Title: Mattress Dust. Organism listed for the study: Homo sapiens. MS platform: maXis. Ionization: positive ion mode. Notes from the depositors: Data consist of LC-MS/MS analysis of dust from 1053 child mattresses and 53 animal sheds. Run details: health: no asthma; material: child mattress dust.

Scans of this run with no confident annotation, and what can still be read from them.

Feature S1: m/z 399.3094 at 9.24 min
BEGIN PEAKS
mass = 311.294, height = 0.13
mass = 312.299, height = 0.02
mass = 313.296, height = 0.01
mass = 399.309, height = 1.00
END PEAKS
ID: [M+Na]+ of C21H44O5; a weak lead is 2-[2-[2-(2-tridecan-7-yloxyethoxy)ethoxy]ethoxy]ethanol, CCCCCCC(CCCCCC)OCCOCCOCCOCCO or something close to it. This ion alone may not settle the call.
Peak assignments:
311.294 = C20H39O2+
399.309 = precursor

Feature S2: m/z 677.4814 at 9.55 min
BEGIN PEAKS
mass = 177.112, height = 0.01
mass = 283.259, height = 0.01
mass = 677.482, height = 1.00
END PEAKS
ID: Composition C34H70NaO11+; not identified further. This ion alone may not settle the call.

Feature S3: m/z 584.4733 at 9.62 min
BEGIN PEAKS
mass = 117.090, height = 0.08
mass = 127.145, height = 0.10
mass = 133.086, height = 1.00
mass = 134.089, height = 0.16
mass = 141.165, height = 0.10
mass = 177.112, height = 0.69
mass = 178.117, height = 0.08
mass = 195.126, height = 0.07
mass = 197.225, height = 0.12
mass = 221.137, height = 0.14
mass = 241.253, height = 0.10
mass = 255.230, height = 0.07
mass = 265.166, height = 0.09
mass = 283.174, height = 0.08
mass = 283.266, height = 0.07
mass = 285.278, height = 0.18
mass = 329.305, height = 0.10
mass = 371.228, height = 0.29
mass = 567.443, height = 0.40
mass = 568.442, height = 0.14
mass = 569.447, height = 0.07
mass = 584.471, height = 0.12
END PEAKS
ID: [M+NH4]+ of C30H62O9; a weak lead is CCCCCCCCCCCCCCOCCOCCOCCOCCOCCOCCOCCOCCO or something close to it.
Peak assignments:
117.090 = C6H13O2+
133.086 = C6H13O3+
141.165 = C10H21+
197.225 = C14H29+
221.137 = C10H21O5+
241.253 = C16H33O+
255.230 = C16H31O2+
265.166 = C12H25O6+
283.174 = C12H27O7+
283.266 = C18H35O2+
285.278 = C18H37O2+
371.228 = C16H35O9+
567.443 = C30H63O9+
568.442 = C29H62NO9+
584.471 = precursor
Structure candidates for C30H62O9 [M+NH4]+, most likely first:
52% CCCCCCCCCCCCCCOCCOCCOCCOCCOCCOCCOCCOCCO
48% not listed

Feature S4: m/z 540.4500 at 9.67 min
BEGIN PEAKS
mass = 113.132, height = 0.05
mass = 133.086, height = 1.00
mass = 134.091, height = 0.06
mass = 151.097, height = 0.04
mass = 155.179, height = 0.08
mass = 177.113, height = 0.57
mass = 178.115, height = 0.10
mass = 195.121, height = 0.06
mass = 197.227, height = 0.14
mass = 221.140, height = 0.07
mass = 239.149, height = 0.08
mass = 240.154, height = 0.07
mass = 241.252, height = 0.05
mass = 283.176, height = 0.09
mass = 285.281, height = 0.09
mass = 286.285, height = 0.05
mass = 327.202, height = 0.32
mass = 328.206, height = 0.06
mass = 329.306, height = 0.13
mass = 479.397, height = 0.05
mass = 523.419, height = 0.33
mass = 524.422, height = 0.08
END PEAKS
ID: C28H62NO8+; most likely C28H58O8 as [M+NH4]+. No structure assigned. Likely class: Organooxygen compounds. A better scan would help confirm this.
Peak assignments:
113.132 = C8H17+
155.179 = C11H23+
195.121 = C8H19O5+
197.227 = C14H29+
239.149 = C10H23O6+
241.252 = C16H33O+
283.176 = C12H27O7+
285.281 = C18H37O2+
327.202 = C14H31O8+
479.397 = C26H55O7+
523.419 = C28H59O8+
Structure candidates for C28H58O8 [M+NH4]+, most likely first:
36% CCCCCCCCCCCCCCOCCOCCOCCOCCOCCOCCOCCO
64% not listed

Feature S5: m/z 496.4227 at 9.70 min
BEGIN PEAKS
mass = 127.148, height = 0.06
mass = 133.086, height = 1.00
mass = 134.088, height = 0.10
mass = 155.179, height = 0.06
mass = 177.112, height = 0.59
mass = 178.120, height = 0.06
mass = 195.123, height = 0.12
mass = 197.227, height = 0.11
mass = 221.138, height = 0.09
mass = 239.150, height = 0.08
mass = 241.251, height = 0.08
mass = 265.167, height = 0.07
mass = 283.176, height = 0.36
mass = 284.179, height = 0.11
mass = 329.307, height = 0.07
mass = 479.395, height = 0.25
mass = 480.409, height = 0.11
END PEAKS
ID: C26H58NO7+; most likely C26H54O7 as [M+NH4]+. No structure assigned. Likely class: Organooxygen compounds. A better scan would help confirm this.
Peak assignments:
127.148 = C9H19+
155.179 = C11H23+
195.123 = C8H19O5+
197.227 = C14H29+
239.150 = C10H23O6+
241.251 = C16H33O+
283.176 = C12H27O7+
479.395 = C26H55O7+
Structure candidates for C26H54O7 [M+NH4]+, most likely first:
35% 3,6,9,12,15,18-Hexaoxadotriacontan-1-ol, CCCCCCCCCCCCCCOCCOCCOCCOCCOCCOCCO
6% CCCCCCCCCCCCC(C)OCCOCCOCCOCCOCCOCCO (in silico)
59% not listed

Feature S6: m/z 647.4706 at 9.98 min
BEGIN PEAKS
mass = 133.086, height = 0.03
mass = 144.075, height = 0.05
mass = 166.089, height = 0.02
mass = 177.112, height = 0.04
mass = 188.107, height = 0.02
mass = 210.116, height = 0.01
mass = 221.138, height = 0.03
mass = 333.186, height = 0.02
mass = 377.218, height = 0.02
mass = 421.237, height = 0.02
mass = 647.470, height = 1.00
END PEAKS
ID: C33H68NaO10+; most likely C33H68O10 as [M+Na]+. No structure assigned.
Peak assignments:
133.086 = C6H13O3+
221.138 = C10H21O5+
377.218 = C16H34NaO8+
421.237 = C18H38NaO9+
647.470 = precursor
Structure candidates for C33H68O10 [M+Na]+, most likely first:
39% CCCCCCCCCCCCCCCOCCOCCOCCOCCOCCOCCOCCOCCOCCO
12% CCCCCCCCCCCCCOCCOCCOCCOCCOCCOCCOCCOCCOCCOCC
5% CCCCCCCCCCCCOCC(C)OCC(C)OCC(C)OCCOCCOCCOCCOCCOCCO
44% not listed

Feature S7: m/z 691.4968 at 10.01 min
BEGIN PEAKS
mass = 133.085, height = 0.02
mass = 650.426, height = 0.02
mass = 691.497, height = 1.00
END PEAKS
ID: Tentative composition C35H72NaO11+. This ion alone may not settle the call.

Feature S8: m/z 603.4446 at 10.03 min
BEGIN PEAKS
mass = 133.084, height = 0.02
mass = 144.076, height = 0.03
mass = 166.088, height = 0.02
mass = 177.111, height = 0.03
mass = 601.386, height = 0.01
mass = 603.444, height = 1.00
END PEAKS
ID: Tentative composition C31H64NaO9+. A better scan would help confirm this.

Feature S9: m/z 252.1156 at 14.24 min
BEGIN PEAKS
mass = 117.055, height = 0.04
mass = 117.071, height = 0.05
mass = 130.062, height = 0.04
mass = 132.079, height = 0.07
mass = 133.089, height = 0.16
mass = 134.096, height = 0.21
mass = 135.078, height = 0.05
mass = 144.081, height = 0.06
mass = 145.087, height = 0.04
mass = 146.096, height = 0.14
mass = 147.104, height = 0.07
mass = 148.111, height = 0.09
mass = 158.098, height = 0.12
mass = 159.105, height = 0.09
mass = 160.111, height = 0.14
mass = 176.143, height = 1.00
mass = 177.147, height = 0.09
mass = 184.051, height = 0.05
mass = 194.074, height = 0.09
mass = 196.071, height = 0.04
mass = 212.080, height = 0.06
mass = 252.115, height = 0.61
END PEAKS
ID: Candidate ion formulas, none certain: C12H18N3OS+ (score 0.36, explains 82%); C14H19ClNO+ (score 0.09, explains 82%). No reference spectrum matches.

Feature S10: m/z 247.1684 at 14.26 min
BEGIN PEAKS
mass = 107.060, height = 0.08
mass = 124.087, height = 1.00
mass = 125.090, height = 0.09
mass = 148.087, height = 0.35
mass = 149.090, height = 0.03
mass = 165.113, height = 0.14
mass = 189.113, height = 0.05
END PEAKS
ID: Tentative composition C12H19N6+.
Peak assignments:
107.060 = C6H7N2+
124.087 = C6H10N3+
148.087 = C8H10N3+
165.113 = C8H13N4+
189.113 = C10H13N4+
